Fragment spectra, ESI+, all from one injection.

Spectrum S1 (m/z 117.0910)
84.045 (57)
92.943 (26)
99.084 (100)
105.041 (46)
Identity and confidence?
Ion C6H13O2+, likely [M+H]+ of C6H12O2; structure open. tR 0.6 min.

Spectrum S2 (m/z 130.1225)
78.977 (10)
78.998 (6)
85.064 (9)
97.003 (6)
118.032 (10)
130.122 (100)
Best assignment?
Losses from the precursor: C2H7N to 85.064. Composition C7H16NO+; not identified further. tR 1.2 min.

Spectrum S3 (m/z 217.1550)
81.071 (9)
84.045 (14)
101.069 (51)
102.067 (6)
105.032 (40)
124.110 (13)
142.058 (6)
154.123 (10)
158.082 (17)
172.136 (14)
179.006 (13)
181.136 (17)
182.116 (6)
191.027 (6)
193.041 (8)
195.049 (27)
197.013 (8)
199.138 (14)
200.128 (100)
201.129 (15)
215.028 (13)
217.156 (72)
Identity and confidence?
Losses from the precursor: NH3 to 200.128, C3H9N to 158.082. By mass alone: 158.082 C7H12NO3+, 154.123 C9H16NO+, 84.045 C4H6NO+. tR 1.1 min.

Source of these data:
Organism or sample type: Homo sapiens
Acquired on: maXis
Preparation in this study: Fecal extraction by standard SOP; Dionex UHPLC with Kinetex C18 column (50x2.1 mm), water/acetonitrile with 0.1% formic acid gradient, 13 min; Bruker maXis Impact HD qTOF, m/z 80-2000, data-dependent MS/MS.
Sample: material: feces
Title: Danone fermentation study
